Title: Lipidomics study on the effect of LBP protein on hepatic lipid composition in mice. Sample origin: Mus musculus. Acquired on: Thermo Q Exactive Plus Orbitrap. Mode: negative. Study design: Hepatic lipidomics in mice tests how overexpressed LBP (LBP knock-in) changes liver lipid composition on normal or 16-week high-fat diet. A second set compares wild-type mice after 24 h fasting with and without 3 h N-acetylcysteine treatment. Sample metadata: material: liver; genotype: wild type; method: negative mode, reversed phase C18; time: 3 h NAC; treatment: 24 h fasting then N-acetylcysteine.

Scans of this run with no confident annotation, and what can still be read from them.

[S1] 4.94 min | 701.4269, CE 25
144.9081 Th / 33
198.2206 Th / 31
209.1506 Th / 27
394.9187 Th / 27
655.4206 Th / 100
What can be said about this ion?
Tentative composition C40H61O10-. This scan alone may not settle the call. Some main peaks are unassigned, so the spectrum may be mixed.

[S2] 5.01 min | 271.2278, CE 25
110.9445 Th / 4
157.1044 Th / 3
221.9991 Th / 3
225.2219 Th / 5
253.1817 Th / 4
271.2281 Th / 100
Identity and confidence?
Tentative composition C16H31O3-.

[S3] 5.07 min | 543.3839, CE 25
128.0708 Th / 11 <C6H10NO2->
130.0320 Th / 17
133.9261 Th / 3
146.0815 Th / 13 <C6H12NO3->
199.1081 Th / 4 <C9H15N2O3->
217.1182 Th / 10 <C9H17N2O4->
259.1121 Th / 20
277.1227 Th / 100
283.2639 Th / 56 <C18H35O2->
301.2101 Th / 9
342.2845 Th / 4
353.3160 Th / 5 <C21H41N2O2->
413.3183 Th / 5
What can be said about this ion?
Ion C29H55N2O5S-, likely [M-H]- of C29H56N2O5S; structure open. (p = 0.87).
Ranked candidates for C29H56N2O5S [M-H]-: 17% CCCCCCCCCCCCCCCCCC(=O)SCCNC(=O)CCNC(=O)C(O)C(C)(C)CO (in silico); 83% none of these

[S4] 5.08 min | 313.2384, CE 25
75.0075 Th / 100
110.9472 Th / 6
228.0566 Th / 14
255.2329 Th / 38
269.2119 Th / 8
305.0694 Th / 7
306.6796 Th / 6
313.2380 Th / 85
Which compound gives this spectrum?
Ion C18H33O4-, likely [M-H]- of C18H34O4; structure open.

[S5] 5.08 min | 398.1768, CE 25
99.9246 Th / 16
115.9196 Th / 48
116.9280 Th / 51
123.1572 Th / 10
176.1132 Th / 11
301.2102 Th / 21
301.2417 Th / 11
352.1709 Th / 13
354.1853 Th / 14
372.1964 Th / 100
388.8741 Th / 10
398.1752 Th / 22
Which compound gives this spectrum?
Neutral losses: CO2 to 354.1853, CH2O2 to 352.1709.

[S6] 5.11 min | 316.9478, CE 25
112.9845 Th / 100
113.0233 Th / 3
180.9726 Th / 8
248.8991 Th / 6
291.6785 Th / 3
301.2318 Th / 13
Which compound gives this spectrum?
Likely inorganic or metal-containing ion. (p = 0.80)

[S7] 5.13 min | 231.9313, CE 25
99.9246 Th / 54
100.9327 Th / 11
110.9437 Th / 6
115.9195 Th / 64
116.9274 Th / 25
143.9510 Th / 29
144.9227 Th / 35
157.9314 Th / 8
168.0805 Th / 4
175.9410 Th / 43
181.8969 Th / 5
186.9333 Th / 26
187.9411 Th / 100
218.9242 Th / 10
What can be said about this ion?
Likely inorganic or metal-containing ion. (p = 0.80)

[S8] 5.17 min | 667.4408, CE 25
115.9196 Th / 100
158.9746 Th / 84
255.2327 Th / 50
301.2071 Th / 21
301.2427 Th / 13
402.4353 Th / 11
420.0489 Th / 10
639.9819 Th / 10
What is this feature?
Tentative composition C37H63O10-. This scan alone may not settle the call. Some main peaks are unassigned, so the spectrum may be mixed.

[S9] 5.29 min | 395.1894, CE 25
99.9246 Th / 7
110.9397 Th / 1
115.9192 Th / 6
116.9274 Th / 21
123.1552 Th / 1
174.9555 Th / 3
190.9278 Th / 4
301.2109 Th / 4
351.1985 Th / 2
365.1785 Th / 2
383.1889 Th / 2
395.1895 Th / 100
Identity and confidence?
Neutral losses: CH2O to 365.1785, CO2 to 351.1985.

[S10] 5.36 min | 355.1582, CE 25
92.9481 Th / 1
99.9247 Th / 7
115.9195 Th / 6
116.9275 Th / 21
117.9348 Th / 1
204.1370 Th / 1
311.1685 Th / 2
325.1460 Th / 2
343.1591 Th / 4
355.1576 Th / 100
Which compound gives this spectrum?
Reads as iron adduct ion (FeC17H31O4-). (p = 0.54)

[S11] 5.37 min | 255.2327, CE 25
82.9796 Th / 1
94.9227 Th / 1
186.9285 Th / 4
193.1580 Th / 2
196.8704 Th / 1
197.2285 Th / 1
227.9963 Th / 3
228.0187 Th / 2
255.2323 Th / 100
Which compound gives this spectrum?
Likely inorganic or metal-containing ion. This scan alone may not settle the call. (p = 0.78)

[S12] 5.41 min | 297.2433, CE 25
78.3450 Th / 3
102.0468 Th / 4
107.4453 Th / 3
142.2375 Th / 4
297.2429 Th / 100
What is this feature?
Tentative composition C18H33O3-. This scan alone may not settle the call.

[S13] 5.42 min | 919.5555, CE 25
85.0982 Th / 7
144.0390 Th / 8
241.0113 Th / 11 <C6H10O8P->
273.1279 Th / 8 <C20H17O->
283.2622 Th / 10
337.2375 Th / 19 <C20H33O4->
919.5557 Th / 100 <precursor>
What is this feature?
Tentative composition C47H84O15P-. (p = 0.60)

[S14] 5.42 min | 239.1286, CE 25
102.9560 Th / 49
153.9330 Th / 18
154.0625 Th / 28 <C8H10O3-•>
185.9721 Th / 21
195.1025 Th / 20 <C11H15O3->
195.1384 Th / 100 <C12H19O2->
223.0288 Th / 23
239.1293 Th / 63 <precursor>
What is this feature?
The ion is C13H19O4-. This scan alone may not settle the call. (p = 0.94) The spectrum may be mixed.

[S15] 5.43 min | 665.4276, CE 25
227.7573 Th / 21
227.7788 Th / 14
255.2321 Th / 100 <C16H31O2->
301.2218 Th / 20
393.9299 Th / 12
Annotation?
Tentative composition C37H61O10-. (p = 0.77)
